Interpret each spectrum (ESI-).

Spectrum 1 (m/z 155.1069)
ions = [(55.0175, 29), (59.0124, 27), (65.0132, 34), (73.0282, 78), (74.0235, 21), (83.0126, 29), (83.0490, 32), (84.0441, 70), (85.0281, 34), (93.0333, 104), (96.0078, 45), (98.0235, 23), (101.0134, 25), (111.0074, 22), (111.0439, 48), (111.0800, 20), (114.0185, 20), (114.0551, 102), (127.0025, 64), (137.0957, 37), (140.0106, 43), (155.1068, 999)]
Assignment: Neutral losses: H2O to 137.0957. No formula scored well. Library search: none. Energy setting: 27.5.

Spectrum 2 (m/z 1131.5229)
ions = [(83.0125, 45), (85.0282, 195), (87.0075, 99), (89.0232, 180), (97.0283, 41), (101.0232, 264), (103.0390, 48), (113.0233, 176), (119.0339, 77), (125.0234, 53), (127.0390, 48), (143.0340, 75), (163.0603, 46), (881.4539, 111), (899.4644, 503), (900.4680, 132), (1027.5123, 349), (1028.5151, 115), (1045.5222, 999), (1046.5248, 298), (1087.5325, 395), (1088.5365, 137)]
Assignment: Neutral losses: CO2 to 1087.5325, C3H2O3 to 1045.5222. Likely formula C54H84O25 ([M-H]-, ion C54H83O25-). Likely class: Steroids and steroid derivatives. Estimated probability 0.85. Energy setting: 27.5.

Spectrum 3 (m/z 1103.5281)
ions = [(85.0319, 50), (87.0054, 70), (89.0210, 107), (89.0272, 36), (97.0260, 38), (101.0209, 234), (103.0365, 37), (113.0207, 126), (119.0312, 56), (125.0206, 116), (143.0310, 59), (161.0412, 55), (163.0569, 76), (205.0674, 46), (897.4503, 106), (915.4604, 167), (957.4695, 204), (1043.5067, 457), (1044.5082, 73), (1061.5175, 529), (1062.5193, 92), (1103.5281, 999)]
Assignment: Neutral losses: C2H2O to 1061.5175, C2H4O2 to 1043.5067, C6H10O4 to 957.4695. No formula scored well. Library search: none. Energy setting: 27.5.

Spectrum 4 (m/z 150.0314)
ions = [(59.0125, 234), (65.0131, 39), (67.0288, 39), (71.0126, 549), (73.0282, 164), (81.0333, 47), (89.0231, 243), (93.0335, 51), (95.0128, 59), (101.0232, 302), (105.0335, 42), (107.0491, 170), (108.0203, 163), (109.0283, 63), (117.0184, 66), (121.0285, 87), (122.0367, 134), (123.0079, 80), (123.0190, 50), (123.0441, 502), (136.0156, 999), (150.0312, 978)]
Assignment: Neutral losses: CO to 122.0367, C2H2O to 108.0203. Likely formula C6H5N3O2 ([M-H]-, ion C6H4N3O2-). Estimated probability 0.76. Energy setting: 27.5.

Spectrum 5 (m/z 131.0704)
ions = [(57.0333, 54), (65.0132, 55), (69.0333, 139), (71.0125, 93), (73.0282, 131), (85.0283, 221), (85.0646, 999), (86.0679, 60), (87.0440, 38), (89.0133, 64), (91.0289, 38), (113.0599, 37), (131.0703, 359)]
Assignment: Neutral losses: CH2O2 to 85.0646, C2H6O to 85.0283. No formula scored well. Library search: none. Energy setting: 27.5.

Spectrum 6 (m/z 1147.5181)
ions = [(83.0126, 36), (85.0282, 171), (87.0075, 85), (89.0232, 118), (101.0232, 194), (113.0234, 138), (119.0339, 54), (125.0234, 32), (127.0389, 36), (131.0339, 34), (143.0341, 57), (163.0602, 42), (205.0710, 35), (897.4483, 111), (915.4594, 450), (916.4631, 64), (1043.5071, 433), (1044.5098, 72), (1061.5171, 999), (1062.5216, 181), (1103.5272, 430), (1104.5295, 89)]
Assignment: Neutral losses: CO2 to 1103.5272, C3H2O3 to 1061.5171. Likely formula C54H84O26 ([M-H]-, ion C54H83O26-). Likely class: Steroids and steroid derivatives. Estimated probability 0.78. Energy setting: 27.5.

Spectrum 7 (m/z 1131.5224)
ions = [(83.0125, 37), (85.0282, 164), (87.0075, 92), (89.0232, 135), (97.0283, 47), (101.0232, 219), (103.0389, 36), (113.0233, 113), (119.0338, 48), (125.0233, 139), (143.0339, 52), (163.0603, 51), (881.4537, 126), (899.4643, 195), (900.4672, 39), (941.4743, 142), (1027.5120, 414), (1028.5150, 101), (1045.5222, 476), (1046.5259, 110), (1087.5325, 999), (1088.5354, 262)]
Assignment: Neutral losses: CO2 to 1087.5325, C3H2O3 to 1045.5222. Likely formula C54H84O25 ([M-H]-, ion C54H83O25-). Likely class: Steroids and steroid derivatives. Estimated probability 0.85. Energy setting: 27.5.

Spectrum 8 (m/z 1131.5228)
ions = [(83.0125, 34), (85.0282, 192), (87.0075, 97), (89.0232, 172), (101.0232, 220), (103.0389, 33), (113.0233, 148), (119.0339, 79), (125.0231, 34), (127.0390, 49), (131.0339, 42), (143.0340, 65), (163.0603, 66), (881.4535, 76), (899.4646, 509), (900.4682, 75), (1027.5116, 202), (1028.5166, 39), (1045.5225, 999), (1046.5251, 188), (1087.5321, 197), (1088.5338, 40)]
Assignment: Neutral losses: CO2 to 1087.5321, C3H2O3 to 1045.5225. Likely formula C54H84O25 ([M-H]-, ion C54H83O25-). Likely class: Steroids and steroid derivatives. Estimated probability 0.85. Energy setting: 27.5.

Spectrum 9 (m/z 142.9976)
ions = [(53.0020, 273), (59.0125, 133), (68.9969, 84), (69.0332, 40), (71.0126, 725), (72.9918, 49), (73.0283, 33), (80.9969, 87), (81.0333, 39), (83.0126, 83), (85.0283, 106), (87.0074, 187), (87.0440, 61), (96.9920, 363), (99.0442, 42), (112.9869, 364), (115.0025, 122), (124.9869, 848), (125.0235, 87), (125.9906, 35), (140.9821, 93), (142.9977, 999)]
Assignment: Neutral losses: H2O to 124.9869, CO to 115.0025, CH2O to 112.9869, CH2O2 to 96.9920. No formula scored well. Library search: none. Energy setting: 27.5.

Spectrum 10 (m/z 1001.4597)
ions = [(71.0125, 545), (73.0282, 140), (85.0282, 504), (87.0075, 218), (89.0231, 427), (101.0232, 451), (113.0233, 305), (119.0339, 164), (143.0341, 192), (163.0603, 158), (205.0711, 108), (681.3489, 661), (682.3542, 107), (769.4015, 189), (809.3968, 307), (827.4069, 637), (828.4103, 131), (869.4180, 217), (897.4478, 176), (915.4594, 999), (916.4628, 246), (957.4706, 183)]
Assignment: Neutral losses: CO2 to 957.4706, C3H2O3 to 915.4594, C5H8O4 to 869.4180. Ion formula probably C48H73O22-. Estimated probability 0.86. Energy setting: 27.5.

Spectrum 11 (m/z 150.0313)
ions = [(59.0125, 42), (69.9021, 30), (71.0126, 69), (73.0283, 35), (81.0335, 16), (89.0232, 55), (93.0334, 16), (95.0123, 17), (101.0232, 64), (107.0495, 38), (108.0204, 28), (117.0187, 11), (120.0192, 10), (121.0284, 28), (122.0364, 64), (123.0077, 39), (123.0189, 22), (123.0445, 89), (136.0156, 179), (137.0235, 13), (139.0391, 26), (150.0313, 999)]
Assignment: Neutral losses: CO to 122.0364, C2H2O to 108.0204. Likely formula C6H5N3O2 ([M-H]-, ion C6H4N3O2-). Estimated probability 0.76. Energy setting: 27.5.

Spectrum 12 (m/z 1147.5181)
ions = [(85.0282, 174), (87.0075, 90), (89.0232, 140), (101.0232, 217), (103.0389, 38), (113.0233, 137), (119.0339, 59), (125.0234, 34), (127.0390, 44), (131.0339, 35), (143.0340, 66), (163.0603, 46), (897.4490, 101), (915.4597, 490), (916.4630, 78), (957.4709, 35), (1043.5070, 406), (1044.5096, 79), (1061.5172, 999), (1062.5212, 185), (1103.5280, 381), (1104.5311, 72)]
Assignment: Neutral losses: CO2 to 1103.5280, C3H2O3 to 1061.5172. Likely formula C54H84O26 ([M-H]-, ion C54H83O26-). Likely class: Steroids and steroid derivatives. Estimated probability 0.78. Energy setting: 27.5.

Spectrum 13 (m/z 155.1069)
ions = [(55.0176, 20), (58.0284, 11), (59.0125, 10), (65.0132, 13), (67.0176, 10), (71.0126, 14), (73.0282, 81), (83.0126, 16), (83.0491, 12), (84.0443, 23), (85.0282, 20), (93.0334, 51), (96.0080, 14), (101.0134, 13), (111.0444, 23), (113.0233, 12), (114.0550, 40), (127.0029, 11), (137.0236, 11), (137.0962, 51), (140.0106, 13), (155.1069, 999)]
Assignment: Neutral losses: H2O to 137.0962. No formula scored well. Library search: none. Energy setting: 27.5.

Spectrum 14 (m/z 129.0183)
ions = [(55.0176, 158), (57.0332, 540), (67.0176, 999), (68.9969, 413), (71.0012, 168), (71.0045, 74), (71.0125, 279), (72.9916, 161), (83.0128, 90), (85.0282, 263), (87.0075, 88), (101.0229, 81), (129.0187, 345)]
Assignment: Neutral losses: CO2 to 85.0282, C2H4O2 to 68.9969, C2H2O3 to 55.0176. No formula scored well. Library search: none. Energy setting: 27.5.

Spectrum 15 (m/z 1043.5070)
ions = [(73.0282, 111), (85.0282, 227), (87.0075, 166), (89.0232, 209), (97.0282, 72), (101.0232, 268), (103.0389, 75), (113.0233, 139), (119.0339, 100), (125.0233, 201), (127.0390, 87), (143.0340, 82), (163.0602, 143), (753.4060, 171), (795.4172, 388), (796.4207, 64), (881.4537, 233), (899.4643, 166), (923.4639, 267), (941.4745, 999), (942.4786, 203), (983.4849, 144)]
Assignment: Neutral losses: C2H4O2 to 983.4849, C6H10O5 to 881.4537. No formula scored well. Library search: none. Energy setting: 27.5.

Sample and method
Organism listed for the study: Dioscorea bulbifera
Mass spectrometer: Q Exactive
Title: Reference metabolome of Dioscorea bulbifera, several tissues, redundant spectra removed
